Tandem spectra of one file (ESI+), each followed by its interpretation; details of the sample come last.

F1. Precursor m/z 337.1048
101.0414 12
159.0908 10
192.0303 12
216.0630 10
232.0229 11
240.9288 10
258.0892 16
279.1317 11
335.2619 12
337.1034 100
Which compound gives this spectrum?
Ion formula probably C18H18NaO5+. This ion alone may not settle the call. Eluted at 3.0 min.

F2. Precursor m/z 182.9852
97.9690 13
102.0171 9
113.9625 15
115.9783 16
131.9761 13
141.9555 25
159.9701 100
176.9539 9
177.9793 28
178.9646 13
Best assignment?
Reads as inorganic or metal-containing ion. Eluted at 3.0 min.

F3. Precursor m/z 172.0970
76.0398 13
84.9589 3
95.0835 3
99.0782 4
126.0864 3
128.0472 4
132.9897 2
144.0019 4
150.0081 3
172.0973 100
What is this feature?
C8H14NO3+; most likely C8H13NO3 as [M+H]+. No structure assigned. Eluted at 3.2 min.

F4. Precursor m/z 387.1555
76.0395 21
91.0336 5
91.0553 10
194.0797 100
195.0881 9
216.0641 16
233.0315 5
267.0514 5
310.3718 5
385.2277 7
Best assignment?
Ion formula probably C20H23N2O6+. Eluted at 3.2 min.
Peaks: 76.0395 C2H6NO2+; 91.0553 C7H7+; 195.0881 C7H15O6+; 216.0641 C9H12O6+•

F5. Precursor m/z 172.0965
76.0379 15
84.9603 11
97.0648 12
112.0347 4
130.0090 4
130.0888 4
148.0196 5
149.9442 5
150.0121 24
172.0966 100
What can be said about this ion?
Ion formula probably C8H14NO3+. Eluted at 3.2 min.

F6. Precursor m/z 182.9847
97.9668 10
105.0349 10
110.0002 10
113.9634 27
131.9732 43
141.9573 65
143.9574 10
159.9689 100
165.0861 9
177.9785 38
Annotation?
Reads as inorganic or metal-containing ion. Eluted at 2.9 min.

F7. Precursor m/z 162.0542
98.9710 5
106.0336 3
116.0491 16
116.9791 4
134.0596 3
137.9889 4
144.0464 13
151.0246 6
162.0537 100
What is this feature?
Losses from the precursor: CO to 134.0596, CH2O2 to 116.0491. No formula scored well. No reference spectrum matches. Eluted at 3.1 min.

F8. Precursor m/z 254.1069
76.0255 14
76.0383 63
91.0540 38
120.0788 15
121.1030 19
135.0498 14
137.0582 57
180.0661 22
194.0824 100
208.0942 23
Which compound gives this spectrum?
No formula scored well. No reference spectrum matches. Eluted at 3.2 min.

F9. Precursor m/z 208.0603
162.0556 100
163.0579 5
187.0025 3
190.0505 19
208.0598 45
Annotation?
C10H10NO4+; most likely C10H9NO4 as [M+H]+. No structure assigned. A better scan would help confirm this. Eluted at 3.0 min.
Peaks: 162.0556 C9H8NO2+; 190.0505 C10H8NO3+; 208.0598 C10H10NO4+ precursor

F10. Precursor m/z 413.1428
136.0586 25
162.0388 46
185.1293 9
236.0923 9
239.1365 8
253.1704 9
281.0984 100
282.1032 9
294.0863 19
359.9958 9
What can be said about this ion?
[M+H]+ of C15H20N6O8; probably N6-Threonylcarbamoyladenosine, CC(O)C(NC(=O)Nc1ncnc2c1ncn2C1OC(CO)C(O)C1O)C(=O)O or a near isomer. Class: Purine nucleosides. Eluted at 3.1 min.
Peaks: 185.1293 C9H17N2O2+
Candidates for C15H20N6O8 [M+H]+, with the chance of each: N6-Threonylcarbamoyladenosine, CC(O)C(NC(=O)Nc1ncnc2c1ncn2C1OC(CO)C(O)C1O)C(=O)O, p=0.43; CC(O)C(NC(=O)Nc1ncnc2c1ncn2C1(CO)OCC(O)C1O)C(=O)O, p=0.10; CC(O)C(NC(=O)Nc1ncnc2c1ncn2C1(O)COC(CO)C1O)C(=O)O, p=0.05; not listed, p=0.42

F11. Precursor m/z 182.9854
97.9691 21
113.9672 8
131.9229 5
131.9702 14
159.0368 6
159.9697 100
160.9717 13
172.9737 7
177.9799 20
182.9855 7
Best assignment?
Reads as inorganic or metal-containing ion. Eluted at 2.9 min.

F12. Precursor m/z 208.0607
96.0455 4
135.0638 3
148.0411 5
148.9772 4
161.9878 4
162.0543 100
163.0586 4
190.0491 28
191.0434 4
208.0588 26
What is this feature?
C10H10NO4+; most likely C10H9NO4 as [M+H]+. No structure assigned. A better scan would help confirm this. Eluted at 3.0 min.
Peaks: 162.0543 C9H8NO2+; 190.0491 C10H8NO3+; 208.0588 C10H10NO4+ precursor

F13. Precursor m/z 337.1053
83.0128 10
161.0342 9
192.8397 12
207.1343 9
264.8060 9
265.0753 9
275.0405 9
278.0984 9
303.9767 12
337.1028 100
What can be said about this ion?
The ion is C18H18NaO5+. This ion alone may not settle the call. Eluted at 3.2 min.

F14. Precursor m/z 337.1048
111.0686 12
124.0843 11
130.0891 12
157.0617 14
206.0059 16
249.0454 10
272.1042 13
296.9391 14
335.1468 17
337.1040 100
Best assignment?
The ion is C18H18NaO5+. This ion alone may not settle the call. Eluted at 3.1 min.

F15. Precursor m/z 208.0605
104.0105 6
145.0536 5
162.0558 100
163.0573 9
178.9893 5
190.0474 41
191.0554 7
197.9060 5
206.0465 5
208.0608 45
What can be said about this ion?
C10H10NO4+; most likely C10H9NO4 as [M+H]+. No structure assigned. A better scan would help confirm this. Eluted at 3.0 min.
Peaks: 162.0558 C9H8NO2+; 208.0608 C10H10NO4+ precursor

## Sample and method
Organism or sample type: Mus musculus
Mass spectrometer: maXis
Preparation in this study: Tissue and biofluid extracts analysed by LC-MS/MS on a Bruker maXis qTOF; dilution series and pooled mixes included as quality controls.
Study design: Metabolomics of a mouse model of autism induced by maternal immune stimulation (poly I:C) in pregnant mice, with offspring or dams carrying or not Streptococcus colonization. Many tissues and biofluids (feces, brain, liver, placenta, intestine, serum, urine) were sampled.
Sample metadata: treatment: saline, Streptococcus; material: urine
Data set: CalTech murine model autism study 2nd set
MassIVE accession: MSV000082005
